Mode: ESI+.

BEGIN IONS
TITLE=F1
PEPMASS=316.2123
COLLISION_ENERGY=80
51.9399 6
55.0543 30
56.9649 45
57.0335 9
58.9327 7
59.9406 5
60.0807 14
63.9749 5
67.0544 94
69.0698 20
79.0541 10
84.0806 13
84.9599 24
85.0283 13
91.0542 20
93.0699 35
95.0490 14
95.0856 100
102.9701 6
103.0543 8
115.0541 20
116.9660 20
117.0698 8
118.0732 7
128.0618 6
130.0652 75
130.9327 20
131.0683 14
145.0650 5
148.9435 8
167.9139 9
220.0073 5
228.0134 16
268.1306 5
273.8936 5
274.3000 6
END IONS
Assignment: Main product ions: 95.0856 C7H11+, 67.0544 C5H7+. Ion formula probably C16H30NO5+. Confidence 0.80.

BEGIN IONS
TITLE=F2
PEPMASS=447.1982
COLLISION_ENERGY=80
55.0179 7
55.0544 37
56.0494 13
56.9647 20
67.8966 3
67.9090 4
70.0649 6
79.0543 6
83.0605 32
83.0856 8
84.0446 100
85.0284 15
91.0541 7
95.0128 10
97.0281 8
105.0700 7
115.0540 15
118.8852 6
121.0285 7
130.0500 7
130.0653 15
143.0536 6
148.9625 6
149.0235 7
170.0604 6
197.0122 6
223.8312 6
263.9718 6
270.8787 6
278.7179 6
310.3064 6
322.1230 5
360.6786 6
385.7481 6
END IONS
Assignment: Ion formula C19H31N2O10+; adduct and structure open. Likely class: Carboxylic acids and derivatives. This scan alone may not settle the call. Confidence 0.97.

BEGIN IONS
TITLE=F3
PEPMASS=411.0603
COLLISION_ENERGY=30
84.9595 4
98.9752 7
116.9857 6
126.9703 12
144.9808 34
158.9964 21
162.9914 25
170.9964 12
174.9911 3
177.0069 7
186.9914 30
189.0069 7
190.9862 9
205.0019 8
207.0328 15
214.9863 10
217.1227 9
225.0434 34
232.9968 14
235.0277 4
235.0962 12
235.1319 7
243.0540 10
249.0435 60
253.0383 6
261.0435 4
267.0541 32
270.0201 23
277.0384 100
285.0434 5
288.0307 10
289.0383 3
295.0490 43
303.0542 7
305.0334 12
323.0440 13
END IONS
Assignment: Likely metal adduct ion. Confidence 0.68.

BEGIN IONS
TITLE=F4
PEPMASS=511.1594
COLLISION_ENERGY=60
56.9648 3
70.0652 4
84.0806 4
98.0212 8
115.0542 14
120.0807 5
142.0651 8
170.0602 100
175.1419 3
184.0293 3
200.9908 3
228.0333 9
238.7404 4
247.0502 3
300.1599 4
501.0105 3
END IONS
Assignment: Ion C26H24N4NaO6+, likely [2M+Na]+ of C13H12N2O3; structure open. Another ion of the same compound would help confirm this. Confidence 0.87.

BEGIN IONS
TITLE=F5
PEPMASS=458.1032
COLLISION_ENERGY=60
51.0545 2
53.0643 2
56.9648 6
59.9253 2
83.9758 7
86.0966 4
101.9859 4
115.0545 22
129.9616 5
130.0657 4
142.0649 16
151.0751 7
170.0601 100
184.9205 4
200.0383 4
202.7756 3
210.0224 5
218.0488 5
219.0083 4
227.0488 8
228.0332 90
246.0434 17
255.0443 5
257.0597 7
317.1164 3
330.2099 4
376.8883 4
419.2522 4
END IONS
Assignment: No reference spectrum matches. No confident formula. Low-mass fragments fit 142.0649 C10H8N+, 115.0545 C9H7+.

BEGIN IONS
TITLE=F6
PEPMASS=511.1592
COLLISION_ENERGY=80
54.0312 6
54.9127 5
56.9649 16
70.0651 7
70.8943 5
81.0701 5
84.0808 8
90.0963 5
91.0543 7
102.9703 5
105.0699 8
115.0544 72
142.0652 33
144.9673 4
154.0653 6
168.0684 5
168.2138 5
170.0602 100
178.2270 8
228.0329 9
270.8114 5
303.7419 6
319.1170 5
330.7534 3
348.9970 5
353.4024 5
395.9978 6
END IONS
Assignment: Ion C26H24N4NaO6+, likely [2M+Na]+ of C13H12N2O3; structure open. Another ion of the same compound would help confirm this. Confidence 0.87.

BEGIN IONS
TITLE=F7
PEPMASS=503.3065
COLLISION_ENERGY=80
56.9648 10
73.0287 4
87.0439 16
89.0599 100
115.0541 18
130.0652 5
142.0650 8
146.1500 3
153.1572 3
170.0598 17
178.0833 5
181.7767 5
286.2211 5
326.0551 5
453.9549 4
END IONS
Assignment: Fragment formulas: 115.0541 C9H7+, 89.0599 C4H9O2+, 87.0439 C4H7O2+, 73.0287 C3H5O2+. [M+H]+ of C22H46O12, probably undecaethylene glycol, OCCOCCOCCOCCOCCOCCOCCOCCOCCOCCOCCO. Likely class: Organooxygen compounds. Confidence 0.87.
Candidates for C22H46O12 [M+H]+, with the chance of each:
undecaethylene glycol, OCCOCCOCCOCCOCCOCCOCCOCCOCCOCCOCCO (87%)
not listed (13%)

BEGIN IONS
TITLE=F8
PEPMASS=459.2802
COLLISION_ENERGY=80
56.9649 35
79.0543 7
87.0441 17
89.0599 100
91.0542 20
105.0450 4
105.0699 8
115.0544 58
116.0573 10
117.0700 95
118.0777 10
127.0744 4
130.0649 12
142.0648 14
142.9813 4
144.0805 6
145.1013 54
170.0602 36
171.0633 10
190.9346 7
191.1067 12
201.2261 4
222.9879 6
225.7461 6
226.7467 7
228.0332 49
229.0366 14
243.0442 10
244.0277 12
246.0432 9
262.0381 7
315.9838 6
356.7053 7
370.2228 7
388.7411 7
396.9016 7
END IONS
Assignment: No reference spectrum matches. No confident formula. Low-mass fragments fit 145.1013 C11H13+, 130.0649 C9H8N+, 117.0700 C9H9+, 115.0544 C9H7+, 105.0699 C8H9+, 91.0542 C7H7+, 89.0599 C4H9O2+, 87.0441 C4H7O2+. Possible markers: 91.0542 (benzyl or tropylium), 89.0599 (polyethylene glycol unit).

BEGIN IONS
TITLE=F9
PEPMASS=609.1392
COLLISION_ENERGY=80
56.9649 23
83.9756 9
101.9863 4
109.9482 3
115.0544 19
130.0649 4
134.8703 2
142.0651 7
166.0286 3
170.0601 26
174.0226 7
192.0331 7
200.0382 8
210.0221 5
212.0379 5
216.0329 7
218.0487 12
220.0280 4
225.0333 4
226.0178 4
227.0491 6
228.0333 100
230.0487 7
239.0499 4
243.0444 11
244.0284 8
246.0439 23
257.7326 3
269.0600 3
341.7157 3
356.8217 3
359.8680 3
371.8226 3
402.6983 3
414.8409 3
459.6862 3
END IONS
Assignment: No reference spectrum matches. No confident formula. Low-mass fragments fit 142.0651 C10H8N+, 115.0544 C9H7+.

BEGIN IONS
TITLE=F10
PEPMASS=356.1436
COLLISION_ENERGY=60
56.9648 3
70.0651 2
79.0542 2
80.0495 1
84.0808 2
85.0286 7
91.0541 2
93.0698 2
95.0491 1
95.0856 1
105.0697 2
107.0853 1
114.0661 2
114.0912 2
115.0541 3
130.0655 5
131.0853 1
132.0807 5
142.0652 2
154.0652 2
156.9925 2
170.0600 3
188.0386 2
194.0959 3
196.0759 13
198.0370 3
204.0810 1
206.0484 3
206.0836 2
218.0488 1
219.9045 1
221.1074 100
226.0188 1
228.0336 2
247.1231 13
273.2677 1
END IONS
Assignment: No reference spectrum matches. Formula candidates: C19H22N3O2S+ (score 0.21, explains 90%). Low-mass fragments fit 132.0807 C9H10N+, 130.0655 C9H8N+, 85.0286 C4H5O2+.

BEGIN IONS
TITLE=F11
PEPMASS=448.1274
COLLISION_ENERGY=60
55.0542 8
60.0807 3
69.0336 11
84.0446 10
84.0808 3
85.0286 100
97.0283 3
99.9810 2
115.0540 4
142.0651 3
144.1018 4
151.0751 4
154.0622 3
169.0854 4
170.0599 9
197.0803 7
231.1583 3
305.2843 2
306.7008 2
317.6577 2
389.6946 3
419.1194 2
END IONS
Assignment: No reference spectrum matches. No confident formula. Low-mass fragments fit 85.0286 C4H5O2+, 84.0446 C4H6NO+, 69.0336 C4H5O+, 55.0542 C4H7+. Possible markers: 85.0286 (the acylcarnitine marker).

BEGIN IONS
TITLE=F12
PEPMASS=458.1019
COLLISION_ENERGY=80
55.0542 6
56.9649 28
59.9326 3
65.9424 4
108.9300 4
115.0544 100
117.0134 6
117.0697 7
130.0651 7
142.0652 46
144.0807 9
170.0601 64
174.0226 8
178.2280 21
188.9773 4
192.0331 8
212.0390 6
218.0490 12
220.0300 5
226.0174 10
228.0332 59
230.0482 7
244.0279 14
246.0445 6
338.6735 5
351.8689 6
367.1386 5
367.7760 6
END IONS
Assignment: Main product ions: 228.0332 C12H7ClN3+, 170.0601 C11H8NO+, 115.0544 C9H7+. Ion formula probably C24H17ClN5O3+. Confidence 0.59.
Candidates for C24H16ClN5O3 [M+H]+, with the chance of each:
Cc1c(C(=O)NN=Cc2c(O)ccc3ccccc23)nn(-c2ccc(Cl)cc2)c(=O)c1C#N (20%)
not listed (80%)

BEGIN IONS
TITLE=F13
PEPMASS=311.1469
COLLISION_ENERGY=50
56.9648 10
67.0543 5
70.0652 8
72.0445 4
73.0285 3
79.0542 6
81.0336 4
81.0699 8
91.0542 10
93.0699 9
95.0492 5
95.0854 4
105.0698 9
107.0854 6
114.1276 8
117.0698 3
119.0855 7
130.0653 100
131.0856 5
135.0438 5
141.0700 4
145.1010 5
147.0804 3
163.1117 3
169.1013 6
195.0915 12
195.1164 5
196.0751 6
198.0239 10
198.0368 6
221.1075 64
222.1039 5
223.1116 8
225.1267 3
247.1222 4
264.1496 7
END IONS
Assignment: Ion formula probably C14H24NaO6+. This spectrum alone may not be enough to confirm it. Some main peaks are unassigned, so the spectrum may be mixed.

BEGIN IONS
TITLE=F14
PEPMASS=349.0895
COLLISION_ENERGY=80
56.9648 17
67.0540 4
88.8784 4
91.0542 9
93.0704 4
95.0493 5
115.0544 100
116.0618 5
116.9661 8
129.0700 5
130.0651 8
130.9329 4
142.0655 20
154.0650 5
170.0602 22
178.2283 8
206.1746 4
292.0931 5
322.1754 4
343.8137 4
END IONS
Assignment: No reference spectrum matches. No confident formula. Low-mass fragments fit 142.0655 C10H8N+, 130.0651 C9H8N+, 115.0544 C9H7+, 91.0542 C7H7+.

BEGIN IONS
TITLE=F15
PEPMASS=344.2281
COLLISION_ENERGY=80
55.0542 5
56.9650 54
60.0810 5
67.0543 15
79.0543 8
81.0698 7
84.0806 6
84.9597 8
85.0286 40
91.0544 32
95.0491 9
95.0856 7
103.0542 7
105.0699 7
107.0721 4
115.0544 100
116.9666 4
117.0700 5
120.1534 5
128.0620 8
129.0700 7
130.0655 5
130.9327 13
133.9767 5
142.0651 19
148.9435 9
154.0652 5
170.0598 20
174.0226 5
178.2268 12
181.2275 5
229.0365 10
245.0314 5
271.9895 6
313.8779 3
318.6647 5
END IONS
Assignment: [M+NH4]+ of C14H30O8; best candidate, uncertain: heptaethylene glycol, OCCOCCOCCOCCOCCOCCOCCO. Likely class: Organooxygen compounds. This scan alone may not settle the call. Confidence 0.59.
Candidates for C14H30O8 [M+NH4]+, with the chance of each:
heptaethylene glycol, OCCOCCOCCOCCOCCOCCOCCO (59%)
not listed (41%)

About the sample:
Species named by the depositors: Homo sapiens
Data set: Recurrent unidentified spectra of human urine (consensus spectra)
